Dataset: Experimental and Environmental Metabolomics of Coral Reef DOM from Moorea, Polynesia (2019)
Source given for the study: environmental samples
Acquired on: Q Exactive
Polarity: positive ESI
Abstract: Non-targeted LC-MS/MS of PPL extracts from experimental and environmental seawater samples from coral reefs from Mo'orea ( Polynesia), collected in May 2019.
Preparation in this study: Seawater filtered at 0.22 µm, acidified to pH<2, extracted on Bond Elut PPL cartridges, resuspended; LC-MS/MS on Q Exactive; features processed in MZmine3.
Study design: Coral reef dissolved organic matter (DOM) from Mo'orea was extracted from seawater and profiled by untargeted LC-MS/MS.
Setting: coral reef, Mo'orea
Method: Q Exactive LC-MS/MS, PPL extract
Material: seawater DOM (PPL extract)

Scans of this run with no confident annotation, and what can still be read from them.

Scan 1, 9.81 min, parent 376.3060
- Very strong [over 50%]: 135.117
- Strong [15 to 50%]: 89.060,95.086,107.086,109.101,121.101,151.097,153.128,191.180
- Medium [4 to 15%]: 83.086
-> Likely formula C20H38O5 ([M+NH4]+, ion C20H42NO5+).
Fragment ions: 83.086 C6H11+ | 95.086 C7H11+ | 107.086 C8H11+ | 109.101 C8H13+ | 121.101 C9H13+ | 135.117 C10H15+ | 151.097 C6H15O4+ | 153.128 C10H17O+ | 191.180 C14H23+

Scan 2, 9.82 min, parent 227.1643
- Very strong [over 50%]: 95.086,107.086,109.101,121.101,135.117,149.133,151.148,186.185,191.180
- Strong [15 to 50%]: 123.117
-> Likely formula C13H22O3 ([M+H]+, ion C13H23O3+).
Fragment ions: 95.086 C7H11+ | 107.086 C8H11+ | 109.101 C8H13+ | 121.101 C9H13+ | 123.117 C9H15+ | 135.117 C10H15+ | 149.133 C11H17+ | 151.148 C11H19+

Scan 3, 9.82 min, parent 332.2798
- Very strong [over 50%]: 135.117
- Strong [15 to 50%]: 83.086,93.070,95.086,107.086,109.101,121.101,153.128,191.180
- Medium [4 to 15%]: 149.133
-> Likely formula C18H34O4 ([M+NH4]+, ion C18H38NO4+).
Chance of each structure for C18H34O4 [M+NH4]+: CC(C)CC(C)(C#CC(C)(CC(C)C)OCCO)OCCO (0.29) | none of these (0.71)
Fragment ions: 83.086 C6H11+ | 93.070 C7H9+ | 95.086 C7H11+ | 107.086 C8H11+ | 109.101 C8H13+ | 121.101 C9H13+ | 135.117 C10H15+ | 149.133 C11H17+ | 153.128 C10H17O+

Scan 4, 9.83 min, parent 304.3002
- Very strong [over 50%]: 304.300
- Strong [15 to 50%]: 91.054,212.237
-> [M]+ of C21H38N: Benzododecinium, CCCCCCCCCCCC[N+](C)(C)Cc1ccccc1, or an isomer much like it.
Chance of each structure for C21H38N [M]+: Benzododecinium, CCCCCCCCCCCC[N+](C)(C)Cc1ccccc1 (0.97) | none of these (0.03)
Fragment ions: 91.054 C7H7+ | 212.237 C14H30N+ | 304.300 C21H38N+ precursor

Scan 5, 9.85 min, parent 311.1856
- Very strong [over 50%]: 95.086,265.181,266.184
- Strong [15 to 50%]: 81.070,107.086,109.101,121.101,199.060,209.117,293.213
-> Likely formula C17H26O5 ([M+H]+, ion C17H27O5+).
Fragment ions: 81.070 C6H9+ | 95.086 C7H11+ | 107.086 C8H11+ | 109.101 C8H13+ | 121.101 C9H13+ | 199.060 C9H11O5+ | 209.117 C12H17O3+ | 265.181 C16H25O3+

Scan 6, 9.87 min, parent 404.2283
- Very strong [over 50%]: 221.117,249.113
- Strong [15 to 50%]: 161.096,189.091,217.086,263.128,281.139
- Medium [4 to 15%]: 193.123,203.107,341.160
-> Likely formula C19H30O8 ([M+NH4]+, ion C19H34NO8+).
Fragment ions: 161.096 C11H13O+ | 189.091 C12H13O2+ | 193.123 C12H17O2+ | 203.107 C13H15O2+ | 217.086 C13H13O3+ | 221.117 C13H17O3+ | 341.160 C17H25O7+

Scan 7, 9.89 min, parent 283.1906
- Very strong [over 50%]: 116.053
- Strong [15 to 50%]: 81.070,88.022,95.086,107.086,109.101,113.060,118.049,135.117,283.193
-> The ion is C16H27O4+.
Fragment ions: 81.070 C6H9+ | 95.086 C7H11+ | 107.086 C8H11+ | 109.101 C8H13+ | 113.060 C6H9O2+ | 135.117 C10H15+ | 283.193 C16H27O4+ precursor

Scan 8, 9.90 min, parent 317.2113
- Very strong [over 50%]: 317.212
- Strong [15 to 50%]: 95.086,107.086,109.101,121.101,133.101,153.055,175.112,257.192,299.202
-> The ion is C20H29O3+.
Fragment ions: 95.086 C7H11+ | 107.086 C8H11+ | 109.101 C8H13+ | 121.101 C9H13+ | 133.101 C10H13+ | 153.055 C8H9O3+ | 175.112 C12H15O+ | 317.212 C20H29O3+ precursor

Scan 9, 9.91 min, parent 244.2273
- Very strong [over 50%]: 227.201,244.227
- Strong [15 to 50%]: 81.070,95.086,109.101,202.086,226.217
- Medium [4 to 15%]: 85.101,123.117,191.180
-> [M+H]+ of C14H29NO2; probably N-lauroylethanolamine, CCCCCCCCCCCC(=O)NCCO or a near isomer.
Fragment ions: 81.070 C6H9+ | 85.101 C6H13+ | 95.086 C7H11+ | 109.101 C8H13+ | 123.117 C9H15+ | 191.180 C14H23+ | 226.217 C14H28NO+ | 227.201 C14H27O2+ | 244.227 C14H30NO2+ precursor

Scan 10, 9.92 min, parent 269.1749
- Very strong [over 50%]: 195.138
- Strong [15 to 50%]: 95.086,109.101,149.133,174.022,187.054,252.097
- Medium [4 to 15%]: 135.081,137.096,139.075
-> Likely formula C15H24O4 ([M+H]+, ion C15H25O4+).
Fragment ions: 95.086 C7H11+ | 109.101 C8H13+ | 135.081 C9H11O+ | 137.096 C9H13O+ | 139.075 C8H11O2+ | 149.133 C11H17+ | 195.138 C12H19O2+

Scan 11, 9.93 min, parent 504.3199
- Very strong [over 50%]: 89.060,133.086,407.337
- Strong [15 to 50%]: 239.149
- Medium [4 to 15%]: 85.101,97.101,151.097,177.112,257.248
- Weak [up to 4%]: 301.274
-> [M+NH4]+ of C22H46O9S; probably C12-alkyl-5-ethoxy-sulfate, CCCCCCCCCCCCOCCOCCOCCOCCOCCOS(=O)(=O)O or a near isomer. Class: Organic sulfuric acids and derivatives.
Chance of each structure for C22H46O9S [M+NH4]+: C12-alkyl-5-ethoxy-sulfate, CCCCCCCCCCCCOCCOCCOCCOCCOCCOS(=O)(=O)O (0.74) | none of these (0.26)
Fragment ions: 85.101 C6H13+ | 89.060 C4H9O2+ | 97.101 C7H13+ | 133.086 C6H13O3+ | 151.097 C6H15O4+ | 177.112 C8H17O4+ | 239.149 C10H23O6+ | 257.248 C16H33O2+ | 407.337 C22H47O6+

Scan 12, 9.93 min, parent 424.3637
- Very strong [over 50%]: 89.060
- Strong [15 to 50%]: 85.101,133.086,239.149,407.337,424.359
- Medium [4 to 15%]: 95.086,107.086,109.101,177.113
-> [M+NH4]+ of C22H46O6; probably Laureth-5, CCCCCCCCCCCCOCCOCCOCCOCCOCCO or a near isomer. Class: Organooxygen compounds.
Chance of each structure for C22H46O6 [M+NH4]+: Laureth-5, CCCCCCCCCCCCOCCOCCOCCOCCOCCO (0.78) | none of these (0.22)
Fragment ions: 85.101 C6H13+ | 95.086 C7H11+ | 107.086 C8H11+ | 109.101 C8H13+ | 239.149 C10H23O6+ | 407.337 C22H47O6+ | 424.359 C22H50NO6+ precursor

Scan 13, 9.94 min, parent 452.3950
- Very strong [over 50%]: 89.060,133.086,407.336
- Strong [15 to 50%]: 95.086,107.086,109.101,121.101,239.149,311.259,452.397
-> Tentatively CCCCCCCCCCCCCCOCCOCCOCCOCCOCCO or a related isomer (C24H50O6, [M+NH4]+). Class: Organooxygen compounds. This scan alone may not settle the call.
Chance of each structure for C24H50O6 [M+NH4]+: CCCCCCCCCCCCCCOCCOCCOCCOCCOCCO (0.24) | none of these (0.76)
Fragment ions: 95.086 C7H11+ | 107.086 C8H11+ | 109.101 C8H13+ | 121.101 C9H13+ | 239.149 C10H23O6+ | 407.336 C22H47O6+ | 452.397 C24H54NO6+ precursor

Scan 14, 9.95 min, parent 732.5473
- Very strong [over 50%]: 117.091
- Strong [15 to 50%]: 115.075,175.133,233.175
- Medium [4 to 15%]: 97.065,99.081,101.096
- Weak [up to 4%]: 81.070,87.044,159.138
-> [M+NH4]+ of C36H74O13; best candidate, uncertain: PPG (12), CC(O)COC(C)COC(C)COC(C)COC(C)COC(C)COC(C)COC(C)COC(C)COC(C)COC(C)COC(C)CO.
Chance of each structure for C36H74O13 [M+NH4]+: PPG (12), CC(O)COC(C)COC(C)COC(C)COC(C)COC(C)COC(C)COC(C)COC(C)COC(C)COC(C)COC(C)CO (0.68) | OCCCOCCCOCCCOCCCOCCCOCCCOCCCOCCCOCCCOCCCOCCCOCCCO (0.05) | none of these (0.27)
Fragment ions: 97.065 C6H9O+ | 99.081 C6H11O+ | 101.096 C6H13O+ | 115.075 C6H11O2+ | 117.091 C6H13O2+ | 175.133 C9H19O3+ | 233.175 C12H25O4+

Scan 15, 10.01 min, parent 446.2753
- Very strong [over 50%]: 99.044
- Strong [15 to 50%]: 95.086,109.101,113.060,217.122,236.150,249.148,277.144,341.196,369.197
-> Best ion formula, uncertain: C22H40NO8+.
Fragment ions: 95.086 C7H11+ | 99.044 C5H7O2+ | 109.101 C8H13+ | 113.060 C6H9O2+ | 217.122 C14H17O2+ | 236.150 C10H22NO5+ | 341.196 C18H29O6+

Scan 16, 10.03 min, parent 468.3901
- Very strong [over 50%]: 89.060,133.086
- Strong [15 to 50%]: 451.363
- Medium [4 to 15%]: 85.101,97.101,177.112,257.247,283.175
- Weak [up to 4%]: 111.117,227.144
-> Likely formula C24H50O7 ([M+NH4]+, ion C24H54NO7+). Class: Organooxygen compounds.
Chance of each structure for C24H50O7 [M+NH4]+: Hexaethylene glycol monododecyl ether, CCCCCCCCCCCCOCCOCCOCCOCCOCCOCCO (0.38) | CCCCCCCCCCC(C)OCCOCCOCCOCCOCCOCCO (in silico) (0.05) | none of these (0.57)
Fragment ions: 85.101 C6H13+ | 97.101 C7H13+ | 257.247 C16H33O2+ | 283.175 C12H27O7+ | 451.363 C24H51O7+

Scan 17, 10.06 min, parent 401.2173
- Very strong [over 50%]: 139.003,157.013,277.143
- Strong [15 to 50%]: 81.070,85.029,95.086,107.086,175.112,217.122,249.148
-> Likely formula C20H32O8 ([M+H]+, ion C20H33O8+).
Fragment ions: 81.070 C6H9+ | 85.029 C4H5O2+ | 95.086 C7H11+ | 107.086 C8H11+ | 157.013 C6H5O5+ | 175.112 C12H15O+ | 217.122 C14H17O2+ | 249.148 C15H21O3+

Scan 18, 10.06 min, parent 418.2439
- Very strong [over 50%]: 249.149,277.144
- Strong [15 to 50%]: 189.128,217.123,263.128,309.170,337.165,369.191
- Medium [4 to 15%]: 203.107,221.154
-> Likely formula C20H32O8 ([M+NH4]+, ion C20H36NO8+). Some main peaks are unassigned, so the spectrum may be mixed.

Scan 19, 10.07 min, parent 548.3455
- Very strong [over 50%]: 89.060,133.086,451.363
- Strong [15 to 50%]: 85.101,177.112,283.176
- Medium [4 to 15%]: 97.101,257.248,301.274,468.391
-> Tentatively CCCCCCCCCCCCOCCOCCOCCOCCOCCOCCOS(=O)(=O)O or a related isomer (C24H50O10S, [M+NH4]+).
Chance of each structure for C24H50O10S [M+NH4]+: CCCCCCCCCCCCOCCOCCOCCOCCOCCOCCOS(=O)(=O)O (0.69) | none of these (0.31)
Fragment ions: 85.101 C6H13+ | 89.060 C4H9O2+ | 97.101 C7H13+ | 133.086 C6H13O3+ | 177.112 C8H17O4+ | 257.248 C16H33O2+ | 283.176 C12H27O7+ | 301.274 C18H37O3+ | 451.363 C24H51O7+

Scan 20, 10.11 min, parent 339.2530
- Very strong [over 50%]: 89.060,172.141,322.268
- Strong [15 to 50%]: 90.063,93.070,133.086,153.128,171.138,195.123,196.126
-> Likely formula C20H34O4 ([M+H]+, ion C20H35O4+). This scan alone may not settle the call.
Fragment ions: 93.070 C7H9+ | 153.128 C10H17O+ | 171.138 C10H19O2+

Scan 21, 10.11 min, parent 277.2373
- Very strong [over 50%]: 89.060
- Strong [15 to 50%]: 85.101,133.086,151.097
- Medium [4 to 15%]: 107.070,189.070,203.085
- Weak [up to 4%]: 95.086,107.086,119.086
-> Likely 2-[2-(2-nonoxyethoxy)ethoxy]ethanol, CCCCCCCCCOCCOCCOCCO (C15H32O4, [M+H]+).
Chance of each structure for C15H32O4 [M+H]+: 2-[2-(2-nonoxyethoxy)ethoxy]ethanol, CCCCCCCCCOCCOCCOCCO (0.71) | 2-[2-[2-(2-methyloctoxy)ethoxy]ethoxy]ethanol, CCCCCCC(C)COCCOCCOCCO (0.03) | none of these (0.26)
Fragment ions: 85.101 C6H13+ | 107.070 C4H11O3+ | 151.097 C6H15O4+

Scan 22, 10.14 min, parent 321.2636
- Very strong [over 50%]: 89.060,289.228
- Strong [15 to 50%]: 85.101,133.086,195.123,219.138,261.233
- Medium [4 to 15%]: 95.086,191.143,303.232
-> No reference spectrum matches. No confident formula. Low-mass fragments fit 133.086 C6H13O3+, 95.086 C7H11+, 89.060 C4H9O2+, 85.101 C6H13+. Often a marker: 133.086 (polyethylene glycol unit), 89.060 (polyethylene glycol unit); isomers are possible.

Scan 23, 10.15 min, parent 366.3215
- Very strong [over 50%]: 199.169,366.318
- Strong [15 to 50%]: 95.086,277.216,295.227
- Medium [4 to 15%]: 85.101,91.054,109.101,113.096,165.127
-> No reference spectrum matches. No confident formula. Low-mass fragments fit 165.127 C11H17O+, 113.096 C7H13O+, 109.101 C8H13+, 95.086 C7H11+, 91.054 C7H7+, 85.101 C6H13+.

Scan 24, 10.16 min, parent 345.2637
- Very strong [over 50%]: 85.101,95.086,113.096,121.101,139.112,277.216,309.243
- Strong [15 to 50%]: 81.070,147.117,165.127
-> A weak lead: FA 18:1;O3 methyl ester, C19H36O5, [M+H]+.
Fragment ions: 81.070 C6H9+ | 85.101 C6H13+ | 95.086 C7H11+ | 113.096 C7H13O+ | 121.101 C9H13+ | 139.112 C9H15O+ | 147.117 C11H15+ | 165.127 C11H17O+ | 277.216 C18H29O2+ | 309.243 C19H33O3+

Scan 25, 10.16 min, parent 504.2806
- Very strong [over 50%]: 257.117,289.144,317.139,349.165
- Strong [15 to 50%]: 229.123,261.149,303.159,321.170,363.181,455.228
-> The ion is C24H42NO10+. This scan alone may not settle the call. Some main peaks are unassigned, so the spectrum may be mixed.

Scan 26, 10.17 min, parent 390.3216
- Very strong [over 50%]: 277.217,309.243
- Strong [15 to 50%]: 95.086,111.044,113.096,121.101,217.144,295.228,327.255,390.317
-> Best ion formula, uncertain: C21H44NO5+.
Fragment ions: 95.086 C7H11+ | 111.044 C6H7O2+ | 113.096 C7H13O+ | 121.101 C9H13+ | 217.144 C11H21O4+ | 277.217 C18H29O2+ | 309.243 C19H33O3+ | 390.317 C21H44NO5+ precursor

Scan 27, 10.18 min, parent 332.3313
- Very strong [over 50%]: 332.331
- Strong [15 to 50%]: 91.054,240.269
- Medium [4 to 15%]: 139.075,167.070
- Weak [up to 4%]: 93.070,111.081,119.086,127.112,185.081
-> Tentatively Benzyl-dimethyl-tetradecylammonium, CCCCCCCCCCCCCC[N+](C)(C)Cc1ccccc1 or a related isomer (C23H42N, [M]+).
Chance of each structure for C23H42N [M]+: Benzyl-dimethyl-tetradecylammonium, CCCCCCCCCCCCCC[N+](C)(C)Cc1ccccc1 (0.63) | none of these (0.37)
Fragment ions: 91.054 C7H7+ | 240.269 C16H34N+ | 332.331 C23H42N+ precursor

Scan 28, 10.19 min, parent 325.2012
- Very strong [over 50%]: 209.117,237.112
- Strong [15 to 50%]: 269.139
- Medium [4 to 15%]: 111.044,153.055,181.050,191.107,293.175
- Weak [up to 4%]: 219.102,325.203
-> Likely formula C18H28O5 ([M+H]+, ion C18H29O5+).
Fragment ions: 111.044 C6H7O2+ | 153.055 C8H9O3+ | 181.050 C9H9O4+ | 191.107 C12H15O2+ | 209.117 C12H17O3+ | 237.112 C13H17O4+ | 269.139 C14H21O5+ | 293.175 C17H25O4+ | 325.203 C18H29O5+ precursor

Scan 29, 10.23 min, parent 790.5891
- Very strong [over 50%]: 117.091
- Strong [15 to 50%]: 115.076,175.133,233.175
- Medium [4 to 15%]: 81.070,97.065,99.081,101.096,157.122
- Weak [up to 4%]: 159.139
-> Likely CC(O)COC(C)COC(C)COC(C)COC(C)COC(C)COC(C)COC(C)COC(C)COC(C)COC(C)COC(C)COC(C)CO (C39H80O14, [M+NH4]+). Class: Organooxygen compounds.
Chance of each structure for C39H80O14 [M+NH4]+: CC(O)COC(C)COC(C)COC(C)COC(C)COC(C)COC(C)COC(C)COC(C)COC(C)COC(C)COC(C)COC(C)CO (0.75) | none of these (0.25)
Fragment ions: 81.070 C6H9+ | 97.065 C6H9O+ | 99.081 C6H11O+ | 101.096 C6H13O+ | 115.076 C6H11O2+ | 117.091 C6H13O2+ | 157.122 C9H17O2+ | 175.133 C9H19O3+ | 233.175 C12H25O4+

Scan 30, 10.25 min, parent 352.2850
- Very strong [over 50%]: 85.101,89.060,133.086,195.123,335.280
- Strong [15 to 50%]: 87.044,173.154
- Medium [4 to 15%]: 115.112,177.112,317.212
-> Best ion formula, uncertain: C21H38NO3+.
Fragment ions: 85.101 C6H13+ | 87.044 C4H7O2+ | 115.112 C7H15O+ | 173.154 C10H21O2+

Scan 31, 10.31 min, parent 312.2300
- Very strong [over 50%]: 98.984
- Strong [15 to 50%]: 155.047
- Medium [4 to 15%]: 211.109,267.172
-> Likely formula C14H31O4P ([M+NH4]+, ion C14H35NO4P+).
Chance of each structure for C14H31O4P [M+NH4]+: dibutyl hexyl phosphate, CCCCCCOP(=O)(OCCCC)OCCCC (0.11) | butyl ethyl octyl phosphate, CCCCCCCCOP(=O)(OCC)OCCCC (0.04) | none of these (0.85)
Fragment ions: 98.984 H4O4P+ | 155.047 C4H12O4P+ | 211.109 C8H20O4P+ | 267.172 C12H28O4P+

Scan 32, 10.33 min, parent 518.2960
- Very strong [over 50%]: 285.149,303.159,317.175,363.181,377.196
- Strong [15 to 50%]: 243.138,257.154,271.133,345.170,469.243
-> Best ion formula, uncertain: C25H44NO10+. Some main peaks are unassigned, so the spectrum may be mixed.

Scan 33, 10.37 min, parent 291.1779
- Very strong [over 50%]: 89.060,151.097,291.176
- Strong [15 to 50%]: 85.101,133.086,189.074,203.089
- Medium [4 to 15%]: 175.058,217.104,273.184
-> Best ion formula, uncertain: C18H27OS+. This scan alone may not settle the call.

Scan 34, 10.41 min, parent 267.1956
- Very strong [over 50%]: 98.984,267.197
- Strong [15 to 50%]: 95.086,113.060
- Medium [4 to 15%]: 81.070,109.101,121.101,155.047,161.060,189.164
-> The ion is C16H27O3+.
